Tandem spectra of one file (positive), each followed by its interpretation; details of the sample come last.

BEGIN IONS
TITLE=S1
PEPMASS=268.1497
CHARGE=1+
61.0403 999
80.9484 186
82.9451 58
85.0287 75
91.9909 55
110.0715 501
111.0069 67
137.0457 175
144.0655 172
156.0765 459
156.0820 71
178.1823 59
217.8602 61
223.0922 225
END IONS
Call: Precursor loses C2H7N to 223.0922. By mass alone: 137.0457 C5H5N4O+, 110.0715 C5H8N3+. Commonly read as 110.0715 (histidine immonium), though other structures fit. No confident formula. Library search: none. tR 0.3 min.

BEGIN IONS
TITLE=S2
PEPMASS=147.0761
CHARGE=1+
78.9975 27
80.9483 23
84.0448 999 C4H6NO+ loss of CH5NO2
84.0812 182
85.0289 22
85.0482 36
88.9531 34
89.9402 28
97.0079 103
101.0712 42 C4H9N2O+ loss of CH2O2
101.1156 21
102.0552 114 C4H8NO2+ loss of CH3NO
107.9506 50
120.0236 42
123.9645 20
125.9610 27
130.0079 50
130.0498 597 C5H8NO3+ loss of NH3
130.0861 105
130.9664 97
131.0532 34
147.0762 35 precursor
END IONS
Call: Likely Glutamine, NC(=O)CCC(N)C(=O)O (C5H10N2O3, [M+H]+). Class: Carboxylic acids and derivatives. A better scan would help confirm this. Confidence 0.89. tR 0.5 min.
Ranked candidates for C5H10N2O3 [M+H]+: Glutamine, NC(=O)CCC(N)C(=O)O: 89%; none of these: 11%

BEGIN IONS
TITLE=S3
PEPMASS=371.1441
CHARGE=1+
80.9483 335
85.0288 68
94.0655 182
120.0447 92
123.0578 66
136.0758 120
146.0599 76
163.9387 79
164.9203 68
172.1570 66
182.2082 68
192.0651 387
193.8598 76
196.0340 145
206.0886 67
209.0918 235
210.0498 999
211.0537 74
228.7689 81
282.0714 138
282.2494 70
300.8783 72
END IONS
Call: Composition C16H23N2O8+; not identified further. A better scan would help confirm this. tR 0.5 min.

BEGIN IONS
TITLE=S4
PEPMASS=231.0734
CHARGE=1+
65.9455 20
80.9483 24
96.0059 89 C2H3NNaO2+ loss of C8H9NO
96.9789 21
99.8683 23
102.0552 36
110.0602 140 C6H8NO+ loss of C4H4NNaO2
152.0703 999 C8H10NO2+ loss of C2H2NNaO
153.0737 58
158.0576 39
164.9201 26
185.0957 49
186.1121 33
191.7799 25
213.1116 23
214.0471 79 C10H9NNaO3+ loss of NH3
215.0497 32
231.0729 65 precursor
END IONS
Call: Likely Kynurenine, Nc1ccccc1C(=O)CC(N)C(=O)O (C10H12N2O3, [M+Na]+). Class: Organooxygen compounds. Confidence 0.87. tR 0.5 min.
Ranked candidates for C10H12N2O3 [M+Na]+: Kynurenine, Nc1ccccc1C(=O)CC(N)C(=O)O: 87%; none of these: 13%

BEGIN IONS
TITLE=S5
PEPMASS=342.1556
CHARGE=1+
52.9628 19
62.9603 21
75.9291 24
80.9483 103
82.9453 61
84.0847 22
90.9770 72
93.0455 25
105.0337 48 C7H5O+
109.0805 22
110.0714 999 C5H8N3+
111.0748 56
156.0768 28
163.0336 56
163.0751 40 C10H11O2+ loss of C7H9N5O
188.0704 48 C11H10NO2+ loss of C6H10N4O
228.8656 26
229.2290 26
324.1461 46 C17H18N5O2+ loss of H2O
325.1487 36
342.1555 115 precursor
END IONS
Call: Composition C17H20N5O3+; not identified further. Class: Carboxylic acids and derivatives. A better scan would help confirm this. Confidence 0.98. tR 0.6 min.

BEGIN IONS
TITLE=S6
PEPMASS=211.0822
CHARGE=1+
80.9484 239
81.9337 61
82.9454 54
83.0222 103
83.0247 57 C3H3N2O+ loss of C5H8N2O2
87.9004 70
88.0762 139
111.0190 123 C4H3N2O2+ loss of C4H8N2O
129.8638 58
155.0693 57
170.9158 62
179.0564 97 C7H7N4O2+ loss of CH4O
180.0638 999 C7H8N4O2+•
181.0720 115 C7H9N4O2+ loss of CH2O
200.7898 62
202.8194 59
211.0822 388 precursor
END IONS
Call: Ion C8H11N4O3+, likely [M+H]+ of C8H10N4O3; structure open. Confidence 0.84. tR 1.2 min.
Ranked candidates for C8H10N4O3 [M+H]+: COn1c(=O)c2c(ncn2C)n(C)c1=O (in silico): 15%; 1-methoxy-3,8-dimethyl-7H-purine-2,6-dione, COn1c(=O)c2[nH]c(C)nc2n(C)c1=O: 7%; 6-methoxy-1,4-dimethylpyrazolo[4,5-d]pyrimidine-5,7-dione, COn1c(=O)c2c(cnn2C)n(C)c1=O: 5%; none of these: 73%

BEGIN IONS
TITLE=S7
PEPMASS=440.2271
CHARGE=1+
58.0658 999 C3H8N+
59.0692 40
90.9770 75
107.0494 46 C7H7O+
201.1270 88 C14H17O+
216.9909 28
225.7432 25
246.1843 35
266.7292 30
388.3900 29
422.2158 165
440.2265 157 precursor
END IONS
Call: [M+H]+ of C22H33NO8; a weak lead is CN(C)CC(c1ccc(OC2OC(C(=O)O)C(O)C(O)C2O)cc1)C1(O)CCCCC1 or something close to it. Class: Organooxygen compounds. Confidence 0.67. tR 1.6 min.
Ranked candidates for C22H33NO8 [M+H]+: CN(C)CC(c1ccc(OC2OC(C(=O)O)C(O)C(O)C2O)cc1)C1(O)CCCCC1: 67%; none of these: 33%

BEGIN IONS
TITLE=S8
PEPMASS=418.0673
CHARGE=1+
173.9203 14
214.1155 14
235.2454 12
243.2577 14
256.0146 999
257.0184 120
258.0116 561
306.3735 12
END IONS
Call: Precursor loses C6H10O5 to 256.0146. Formula candidates: C16H15F3N3O5S+ 0.29. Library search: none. tR 2.1 min.

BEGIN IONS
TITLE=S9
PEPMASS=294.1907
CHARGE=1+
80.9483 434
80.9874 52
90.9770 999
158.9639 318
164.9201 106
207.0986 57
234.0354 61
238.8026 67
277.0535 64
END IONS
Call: Reads as inorganic or metal-containing ion. Confidence 0.80. tR 2.4 min.

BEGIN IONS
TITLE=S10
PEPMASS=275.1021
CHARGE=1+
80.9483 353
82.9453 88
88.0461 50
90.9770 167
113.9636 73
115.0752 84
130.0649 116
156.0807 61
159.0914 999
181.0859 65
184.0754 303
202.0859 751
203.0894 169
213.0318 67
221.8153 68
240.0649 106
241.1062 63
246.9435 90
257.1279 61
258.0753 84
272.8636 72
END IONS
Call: Precursor loses H2O + NH3 to 240.0649. By mass alone: 159.0914 C10H11N2+, 156.0807 C11H10N+, 130.0649 C9H8N+, 115.0752 C6H11O2+. Commonly read as 159.0914 (tryptophan immonium), though other structures fit. No confident formula. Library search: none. tR 2.4 min.

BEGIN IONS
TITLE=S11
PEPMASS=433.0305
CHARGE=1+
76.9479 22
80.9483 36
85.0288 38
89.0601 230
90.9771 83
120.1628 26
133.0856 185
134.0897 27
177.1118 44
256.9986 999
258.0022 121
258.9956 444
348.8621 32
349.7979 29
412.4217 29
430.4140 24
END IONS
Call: Precursor loses C6H8O6 to 256.9986. By mass alone: 133.0856 C6H13O3+, 89.0601 C4H9O2+. Commonly read as 133.0856 (polyethylene glycol unit), 89.0601 (polyethylene glycol unit), though other structures fit. No confident formula. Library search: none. tR 2.4 min.

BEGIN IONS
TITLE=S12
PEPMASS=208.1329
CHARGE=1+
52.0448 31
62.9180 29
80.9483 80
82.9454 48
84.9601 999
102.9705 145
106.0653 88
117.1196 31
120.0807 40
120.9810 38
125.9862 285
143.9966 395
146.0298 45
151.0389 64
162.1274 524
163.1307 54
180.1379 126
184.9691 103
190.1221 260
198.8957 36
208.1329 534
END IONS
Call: Ion formula probably C12H18NO2+. The call may need more than this one scan. Much of the strong signal is not assigned to this ion. tR 2.5 min.

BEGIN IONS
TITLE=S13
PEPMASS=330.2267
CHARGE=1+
54.9701 44
71.9177 40
76.0762 123 C3H10NO+
80.9483 151
81.0703 102 C6H9+
90.9769 64
103.1343 44
110.8649 46
116.1070 999 C6H14NO+
117.1104 61
123.0490 50
123.1167 268 C9H15+
149.0594 148 C9H9O2+ loss of C8H23NO3
174.8138 46
234.8495 43
250.8010 46
260.7256 47
267.7914 62
281.8622 55
330.2270 358 precursor
END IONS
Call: Ion C17H32NO5+, likely [M+H]+ of C17H31NO5; structure open. Class: Fatty Acyls. A better scan would help confirm this. Confidence 0.90. tR 2.5 min.
Ranked candidates for C17H31NO5 [M+H]+: COCCN1C(C)(C)CC(OC(=O)CCCC(=O)O)CC1(C)C (in silico): 8%; COCCN1C(C)(C)CC(OC(=O)CCC(=O)OC)CC1(C)C (in silico): 6%; none of these: 86%

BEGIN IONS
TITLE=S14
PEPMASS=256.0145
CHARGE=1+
166.0289 9 C8H7ClN2+•
210.9819 13
220.0378 6 C9H7ClN5+ loss of HCl
256.0145 999 precursor
END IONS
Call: Likely lamotrigine, Nc1nnc(-c2cccc(Cl)c2Cl)c(N)n1 (C9H7Cl2N5, [M+H]+). Class: Benzene and substituted derivatives. Confidence 0.83. tR 2.6 min.
Ranked candidates for C9H7Cl2N5 [M+H]+: lamotrigine, Nc1nnc(-c2cccc(Cl)c2Cl)c(N)n1: 83%; 6-(2,4-dichlorophenyl)-1,2,4-triazine-3,5-diamine, Nc1nnc(-c2ccc(Cl)cc2Cl)c(N)n1: 8%; 6-(2,6-dichlorophenyl)-1,2,4-triazine-3,5-diamine, Nc1nnc(-c2c(Cl)cccc2Cl)c(N)n1: 5%; none of these: 4%

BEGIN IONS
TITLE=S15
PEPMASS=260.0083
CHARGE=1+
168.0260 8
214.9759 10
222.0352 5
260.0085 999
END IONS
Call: Reads as inorganic or metal-containing ion. A better scan would help confirm this. Confidence 0.78. tR 2.6 min.

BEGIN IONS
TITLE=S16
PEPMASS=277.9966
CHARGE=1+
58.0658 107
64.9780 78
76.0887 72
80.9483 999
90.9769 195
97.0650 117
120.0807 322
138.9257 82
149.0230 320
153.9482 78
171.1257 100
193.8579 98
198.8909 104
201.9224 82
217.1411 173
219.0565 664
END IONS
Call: Composition C9H7Cl2N5Na+; not identified further. Another ion of the same compound would help confirm this. Much of the strong signal is not assigned to this ion. tR 2.6 min.

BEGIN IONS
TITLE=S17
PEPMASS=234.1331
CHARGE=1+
66.9543 45
71.1024 44
73.0885 46
74.0289 44
80.9484 64
89.0235 46 C3H5O3+ loss of C7H15NO2
89.0602 61 C4H9O2+ loss of C6H11NO3
91.8857 95
98.9193 123
101.0601 61 C5H9O2+ loss of C5H11NO3
111.0441 158 C6H7O2+ loss of C4H13NO3
113.9640 109
124.0869 51
129.0545 95 C6H9O3+ loss of C4H11NO2
155.0699 381 C8H11O3+ loss of C2H9NO2
173.0803 499 C8H13O4+ loss of C2H7NO
180.1631 49
199.0958 83 C10H15O4+ loss of H2O + NH3
206.9331 50
207.8563 58
217.1066 999 C10H17O5+ loss of NH3
218.1101 132
END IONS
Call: Likely Lactone G (AA-DEG), O=C1CCCCC(=O)OCCOCCO1 (C10H16O5, [M+NH4]+). Confidence 0.82. tR 2.7 min.
Ranked candidates for C10H16O5 [M+NH4]+: Lactone G (AA-DEG), O=C1CCCCC(=O)OCCOCCO1: 82%; none of these: 18%

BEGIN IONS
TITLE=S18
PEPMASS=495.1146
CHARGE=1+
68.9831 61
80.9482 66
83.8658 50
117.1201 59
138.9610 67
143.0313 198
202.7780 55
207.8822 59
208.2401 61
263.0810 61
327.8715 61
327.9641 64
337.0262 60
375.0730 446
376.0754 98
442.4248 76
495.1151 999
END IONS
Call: Composition C18H24N4NaO9S+; not identified further. Another ion of the same compound would help confirm this. tR 2.8 min.

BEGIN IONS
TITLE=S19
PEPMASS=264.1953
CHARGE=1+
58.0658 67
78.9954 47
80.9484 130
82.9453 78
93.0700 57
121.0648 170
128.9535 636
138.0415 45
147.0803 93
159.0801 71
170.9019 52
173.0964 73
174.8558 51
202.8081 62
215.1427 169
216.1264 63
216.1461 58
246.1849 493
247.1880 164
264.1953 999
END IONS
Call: [M+H]+ of C16H25NO2; best candidate, uncertain: N-Desmethylvenlafaxine, CNCC(c1ccc(OC)cc1)C1(O)CCCCC1. tR 3.0 min.

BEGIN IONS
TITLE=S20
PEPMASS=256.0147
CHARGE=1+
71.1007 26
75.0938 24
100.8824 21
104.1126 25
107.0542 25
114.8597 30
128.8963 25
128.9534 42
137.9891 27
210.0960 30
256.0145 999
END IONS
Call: Ion formula probably C9H8Cl2N5+. tR 3.1 min.

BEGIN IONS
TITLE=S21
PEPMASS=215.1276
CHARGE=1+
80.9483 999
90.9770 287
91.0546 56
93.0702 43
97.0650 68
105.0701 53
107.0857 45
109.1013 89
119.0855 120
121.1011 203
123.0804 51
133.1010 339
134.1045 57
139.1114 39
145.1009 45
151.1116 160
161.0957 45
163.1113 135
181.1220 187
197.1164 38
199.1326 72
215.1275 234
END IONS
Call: Ion formula probably C11H19O4+. tR 3.3 min.

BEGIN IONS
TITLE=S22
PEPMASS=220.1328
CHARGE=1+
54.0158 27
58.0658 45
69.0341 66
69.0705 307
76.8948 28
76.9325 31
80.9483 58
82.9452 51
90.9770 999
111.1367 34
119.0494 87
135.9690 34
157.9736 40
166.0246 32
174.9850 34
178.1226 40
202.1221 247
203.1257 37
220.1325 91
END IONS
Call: Composition C13H18NO2+; not identified further. A better scan would help confirm this. Much of the strong signal is not assigned to this ion. tR 3.5 min.

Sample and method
Organism: Homo sapiens
Instrument: Q Exactive
Study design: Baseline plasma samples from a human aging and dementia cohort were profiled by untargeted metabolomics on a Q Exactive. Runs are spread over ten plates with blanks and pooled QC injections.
Run details: material: blood plasma
Data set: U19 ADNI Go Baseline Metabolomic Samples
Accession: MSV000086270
